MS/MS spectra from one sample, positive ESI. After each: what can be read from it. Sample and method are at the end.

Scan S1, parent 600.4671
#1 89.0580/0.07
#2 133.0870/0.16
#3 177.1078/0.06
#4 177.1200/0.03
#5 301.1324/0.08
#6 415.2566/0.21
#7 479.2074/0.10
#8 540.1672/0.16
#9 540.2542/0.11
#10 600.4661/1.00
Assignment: Tentative composition C30H66NO10+. This spectrum alone may not be enough to confirm it. Elutes at 71 s.

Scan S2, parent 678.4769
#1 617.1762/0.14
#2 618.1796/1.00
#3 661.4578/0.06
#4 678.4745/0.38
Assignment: Tentative composition C35H68NO11+. Some main peaks are unassigned, so the spectrum may be mixed. Elutes at 73 s.

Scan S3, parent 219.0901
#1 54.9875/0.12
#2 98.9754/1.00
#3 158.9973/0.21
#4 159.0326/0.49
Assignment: Likely metal adduct ion. Estimated probability 0.71. Elutes at 77 s.

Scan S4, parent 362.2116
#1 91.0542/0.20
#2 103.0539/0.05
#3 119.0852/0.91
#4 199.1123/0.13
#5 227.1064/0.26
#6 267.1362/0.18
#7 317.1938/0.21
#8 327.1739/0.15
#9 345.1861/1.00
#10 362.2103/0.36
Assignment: Precursor loses NH3 to 345.1861. Low-mass fragments fit 119.0852 C9H11+, 91.0542 C7H7+. Ranked ion formulas (unconfirmed): C24H28NO2+ 0.50; C16H32N3O4S+ 0.20. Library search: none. Elutes at 77 s.

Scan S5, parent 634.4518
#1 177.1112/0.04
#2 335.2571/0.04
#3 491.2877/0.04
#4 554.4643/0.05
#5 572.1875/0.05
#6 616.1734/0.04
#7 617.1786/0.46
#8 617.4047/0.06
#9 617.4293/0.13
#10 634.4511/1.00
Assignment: The ion is C33H64NO10+. This scan alone may not settle the call. Elutes at 87 s.

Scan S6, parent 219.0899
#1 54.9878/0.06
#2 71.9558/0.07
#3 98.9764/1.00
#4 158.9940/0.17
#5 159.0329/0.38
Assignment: Likely metal adduct ion. Estimated probability 0.71. Elutes at 87 s.

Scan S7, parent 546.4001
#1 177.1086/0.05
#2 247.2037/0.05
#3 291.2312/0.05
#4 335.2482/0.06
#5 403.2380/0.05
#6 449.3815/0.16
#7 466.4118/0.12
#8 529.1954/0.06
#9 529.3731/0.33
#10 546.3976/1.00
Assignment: Precursor loses NH3 to 529.3731. No confident formula. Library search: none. Elutes at 91 s.

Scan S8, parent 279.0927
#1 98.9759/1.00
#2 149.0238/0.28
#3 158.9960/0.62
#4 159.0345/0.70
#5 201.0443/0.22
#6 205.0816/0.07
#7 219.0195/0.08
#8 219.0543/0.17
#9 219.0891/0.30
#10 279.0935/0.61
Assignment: The ion is C18H16OP+. Some main peaks are unassigned, so the spectrum may be mixed. Elutes at 93 s.

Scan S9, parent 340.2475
#1 73.0285/0.04 (C3H5O2+)
#2 88.1134/0.08
#3 102.1257/0.11
#4 158.9977/0.05
#5 211.0956/0.42 (C11H15O4+)
#6 323.2672/0.05
#7 340.2479/1.00 (C19H34NO4+ (precursor))
Assignment: Tentative composition C19H34NO4+. This scan alone may not settle the call. Estimated probability 0.70. Elutes at 93 s.

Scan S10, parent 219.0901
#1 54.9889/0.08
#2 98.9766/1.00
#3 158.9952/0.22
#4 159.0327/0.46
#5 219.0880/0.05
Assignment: Likely metal adduct ion. Estimated probability 0.71. Elutes at 154 s.

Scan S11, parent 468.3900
#1 88.1162/0.02
#2 133.0856/0.01
#3 283.1735/0.29 (C12H27O7+)
#4 379.3658/0.04
#5 451.3654/0.12 (C24H51O7+ loss of NH3)
#6 468.3859/1.00 (C24H54NO7+ (precursor))
Assignment: [M+NH4]+ of C24H50O7; a weak lead is Hexaethylene glycol monododecyl ether, CCCCCCCCCCCCOCCOCCOCCOCCOCCOCCO or something close to it. Estimated probability 0.51. Elutes at 156 s.
Candidates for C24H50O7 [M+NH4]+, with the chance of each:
- 0.27 Hexaethylene glycol monododecyl ether, CCCCCCCCCCCCOCCOCCOCCOCCOCCOCCO
- 0.04 CCCCCCCCCCC(C)OCCOCCOCCOCCOCCOCCO (in silico)
- 0.03 CCCCCCCC(CCCC)OCCOCCOCCOCCOCCOCCO
- 0.66 none of these

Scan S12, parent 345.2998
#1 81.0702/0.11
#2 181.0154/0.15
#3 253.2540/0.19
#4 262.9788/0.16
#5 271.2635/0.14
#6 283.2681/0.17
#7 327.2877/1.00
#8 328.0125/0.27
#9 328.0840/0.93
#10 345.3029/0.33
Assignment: Tentative composition C20H41O4+. This scan alone may not settle the call. Elutes at 182 s.

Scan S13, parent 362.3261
#1 57.0718/0.04
#2 95.0865/0.05
#3 253.2516/0.19 (C17H33O+)
#4 271.2629/0.05 (C17H35O2+ loss of C3H9NO2)
#5 283.2634/0.41 (C18H35O2+ loss of C2H9NO2)
#6 327.2889/1.00 (C20H39O3+ loss of H2O + NH3)
#7 345.2989/0.80 (C20H41O4+ loss of NH3)
#8 362.3222/0.21 (C20H44NO4+ (precursor))
Assignment: Probably MG 17:0, C20H40O4, as [M+NH4]+. Estimated probability 0.81. Elutes at 183 s.

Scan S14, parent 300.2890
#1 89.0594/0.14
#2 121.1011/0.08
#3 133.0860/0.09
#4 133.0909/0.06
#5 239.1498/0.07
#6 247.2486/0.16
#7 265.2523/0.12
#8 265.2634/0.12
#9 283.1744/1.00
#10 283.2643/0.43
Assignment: The ion is C18H38NO2+. Elutes at 185 s.

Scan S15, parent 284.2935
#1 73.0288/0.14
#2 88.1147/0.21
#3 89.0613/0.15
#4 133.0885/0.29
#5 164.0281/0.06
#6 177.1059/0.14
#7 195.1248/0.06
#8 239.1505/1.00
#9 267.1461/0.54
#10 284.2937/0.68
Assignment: Tentative composition C18H38NO+. Some main peaks are unassigned, so the spectrum may be mixed. Elutes at 221 s.

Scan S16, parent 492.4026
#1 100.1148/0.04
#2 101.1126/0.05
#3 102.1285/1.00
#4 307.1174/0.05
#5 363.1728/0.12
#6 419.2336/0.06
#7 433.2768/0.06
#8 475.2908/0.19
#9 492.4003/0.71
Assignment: Low-mass fragments fit 102.1285 C6H16N+. Ranked ion formulas (unconfirmed): C30H54NO4+ 0.12. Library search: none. Elutes at 221 s.

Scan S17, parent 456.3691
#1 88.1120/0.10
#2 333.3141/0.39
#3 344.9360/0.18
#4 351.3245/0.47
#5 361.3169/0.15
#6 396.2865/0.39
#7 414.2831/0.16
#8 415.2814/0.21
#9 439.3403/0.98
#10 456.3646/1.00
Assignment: Ranked ion formulas (unconfirmed): C26H50NO5+ 0.57. If C26H50NO5+: assigned ions: 439.3403 C26H47O5+, 351.3245 C23H43O2+, 333.3141 C23H41O+. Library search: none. Elutes at 229 s.

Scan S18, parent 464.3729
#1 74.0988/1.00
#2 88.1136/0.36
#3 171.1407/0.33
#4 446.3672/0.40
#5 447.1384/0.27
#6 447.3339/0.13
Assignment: Tentative composition C28H50NO4+. This ion alone may not settle the call. Elutes at 268 s.

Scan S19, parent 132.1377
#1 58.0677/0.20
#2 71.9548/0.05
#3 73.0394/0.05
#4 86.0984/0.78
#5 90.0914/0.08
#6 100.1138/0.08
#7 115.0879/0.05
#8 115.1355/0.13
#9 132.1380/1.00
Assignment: The ion is C7H18NO+. This scan alone may not settle the call. Elutes at 270 s.

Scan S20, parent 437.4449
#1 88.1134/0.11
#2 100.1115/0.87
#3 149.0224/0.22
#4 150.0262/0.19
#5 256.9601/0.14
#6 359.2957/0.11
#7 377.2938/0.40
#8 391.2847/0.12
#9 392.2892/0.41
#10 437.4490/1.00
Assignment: Low-mass fragments fit 100.1115 C6H14N+. No confident formula. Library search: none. Elutes at 271 s.

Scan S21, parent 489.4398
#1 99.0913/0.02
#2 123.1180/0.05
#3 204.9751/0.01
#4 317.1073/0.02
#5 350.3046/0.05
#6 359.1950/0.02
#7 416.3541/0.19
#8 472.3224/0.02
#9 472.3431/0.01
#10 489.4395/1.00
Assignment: Low-mass fragments fit 99.0913 C5H11N2+. Ranked ion formulas (unconfirmed): C31H57N2O2+ 0.37. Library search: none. Elutes at 274 s.

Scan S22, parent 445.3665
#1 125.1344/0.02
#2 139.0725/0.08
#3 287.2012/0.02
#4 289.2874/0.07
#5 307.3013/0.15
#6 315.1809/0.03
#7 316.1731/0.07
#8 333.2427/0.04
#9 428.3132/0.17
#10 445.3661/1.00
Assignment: Tentative composition C29H49O3+. This ion alone may not settle the call. Elutes at 303 s.

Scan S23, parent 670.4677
#1 119.0846/0.20 (C9H11+)
#2 239.2406/0.15
#3 385.2975/0.45 (C25H39NO2+•)
#4 481.3818/0.10
#5 501.3566/0.49 (C31H49O5+)
#6 519.3674/0.79 (C31H51O6+)
#7 519.3904/0.07
#8 653.4059/0.06
#9 653.4461/0.89
#10 670.4705/1.00 (C40H64NO7+ (precursor))
Assignment: Tentative composition C40H64NO7+. Estimated probability 0.62. Elutes at 306 s.

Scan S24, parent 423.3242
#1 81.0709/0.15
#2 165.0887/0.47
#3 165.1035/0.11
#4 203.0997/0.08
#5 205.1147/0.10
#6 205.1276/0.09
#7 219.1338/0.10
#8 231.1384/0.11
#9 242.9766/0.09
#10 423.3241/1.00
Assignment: Tentative composition C29H43O2+. Elutes at 341 s.

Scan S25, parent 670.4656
#1 105.0731/0.15
#2 413.3251/0.04 (C24H45O5+)
#3 533.3849/0.09 (C32H53O6+)
#4 547.3661/0.11 (C32H51O7+)
#5 635.4344/0.06 (C40H59O6+ loss of H2O + NH3)
#6 653.4389/1.00 (C40H61O7+ loss of NH3)
#7 670.4645/0.59 (C40H64NO7+ (precursor))
Assignment: [M+NH4]+ of C40H60O7; a weak lead is CCCCCCCCCCCCCCCCCC(=O)OCC(O)C1OC(c2ccc(C)cc2)OC2COC(c3ccc(C)cc3)OC21 or something close to it. Estimated probability 0.59. Elutes at 344 s.
Candidates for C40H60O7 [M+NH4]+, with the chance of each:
- 0.59 CCCCCCCCCCCCCCCCCC(=O)OCC(O)C1OC(c2ccc(C)cc2)OC2COC(c3ccc(C)cc3)OC21
- 0.41 none of these

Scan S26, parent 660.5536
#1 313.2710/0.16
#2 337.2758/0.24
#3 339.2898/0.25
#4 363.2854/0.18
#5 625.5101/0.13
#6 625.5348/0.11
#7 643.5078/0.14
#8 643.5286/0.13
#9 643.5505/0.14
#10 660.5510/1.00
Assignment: The ion is C41H74NO5+. Elutes at 447 s.

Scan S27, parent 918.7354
#1 589.4824/0.15 (C37H65O5+)
#2 605.4753/0.09 (C37H65O6+)
#3 611.4637/0.08
#4 627.4622/0.12
#5 645.4698/0.14 (C39H65O7+)
#6 865.6843/0.09
#7 867.7030/0.15
#8 883.6977/0.35 (C55H95O8+ loss of H2O + NH3)
#9 901.7074/0.12 (C55H97O9+ loss of NH3)
#10 918.7325/1.00 (C55H100NO9+ (precursor))
Assignment: Tentative composition C55H100NO9+. Elutes at 464 s.

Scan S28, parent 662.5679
#1 337.2761/0.10 (C24H35N+•)
#2 339.2913/0.35
#3 341.3025/0.08
#4 363.2902/0.18 (C23H39O3+)
#5 365.3009/0.08
#6 389.3003/0.08
#7 627.5309/0.49 (C41H71O4+ loss of H2O + NH3)
#8 645.5274/0.13
#9 645.5523/0.27
#10 662.5684/1.00 (C41H76NO5+ (precursor))
Assignment: The ion is C41H76NO5+. This scan alone may not settle the call. Estimated probability 0.94. Elutes at 471 s.

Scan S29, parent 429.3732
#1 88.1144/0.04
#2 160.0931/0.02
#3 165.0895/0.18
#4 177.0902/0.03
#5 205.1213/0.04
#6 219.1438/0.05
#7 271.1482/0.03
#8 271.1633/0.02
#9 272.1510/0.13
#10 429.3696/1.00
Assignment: Tentative composition C29H49O2+. This spectrum alone may not be enough to confirm it. Elutes at 477 s.

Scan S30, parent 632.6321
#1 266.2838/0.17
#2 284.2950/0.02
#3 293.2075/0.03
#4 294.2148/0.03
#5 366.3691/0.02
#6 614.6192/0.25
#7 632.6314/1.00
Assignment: Tentative composition C42H82NO2+. This ion alone may not settle the call. Elutes at 516 s.

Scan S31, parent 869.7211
#1 277.2155/0.02 (C18H29O2+)
#2 575.5008/0.09 (C37H67O4+)
#3 587.4649/0.04 (C37H63O5+)
#4 589.4791/0.06 (C37H65O5+)
#5 595.4672/0.01
#6 613.4804/0.16 (C39H65O5+)
#7 615.4948/0.03 (C39H67O5+)
#8 769.6257/0.01
#9 851.7053/0.12
#10 869.7186/1.00 (C55H97O7+ (precursor))
Assignment: Tentative composition C55H97O7+. Elutes at 537 s.

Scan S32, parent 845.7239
#1 277.2188/0.05
#2 549.4868/0.09 (C35H65O4+)
#3 551.5001/0.19 (C35H67O4+)
#4 561.4521/0.03 (C35H61O5+)
#5 563.4658/0.11 (C35H63O5+)
#6 589.4805/0.46 (C37H65O5+)
#7 591.5027/0.03
#8 617.5116/0.11 (C39H69O5+)
#9 827.7041/0.04
#10 845.7187/1.00 (C53H97O7+ (precursor))
Assignment: Tentative composition C53H97O7+. Elutes at 550 s.

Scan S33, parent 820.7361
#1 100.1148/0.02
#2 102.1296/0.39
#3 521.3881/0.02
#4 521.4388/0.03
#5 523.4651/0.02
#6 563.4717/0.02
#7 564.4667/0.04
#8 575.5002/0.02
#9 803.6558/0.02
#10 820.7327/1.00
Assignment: Tentative composition C51H98NO6+. This scan alone may not settle the call. Elutes at 556 s.

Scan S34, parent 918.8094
#1 597.4852/0.19
#2 599.5019/0.17
#3 603.5326/0.37 (C39H71O4+)
#4 605.5474/0.25 (C39H73O4+)
#5 617.5118/0.48 (C39H69O5+)
#6 619.5264/1.00 (C39H71O5+)
#7 621.4863/0.10
#8 623.5022/0.07
#9 645.5421/0.08 (C41H73O5+)
#10 901.7761/0.31
Assignment: Tentative composition C57H108NO7+. Elutes at 586 s.

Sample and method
Organism or sample type: Homo sapiens
Treatment: before acute exercise
Method: QTOF positive mode
Material: subcutaneous adipose tissue
Title: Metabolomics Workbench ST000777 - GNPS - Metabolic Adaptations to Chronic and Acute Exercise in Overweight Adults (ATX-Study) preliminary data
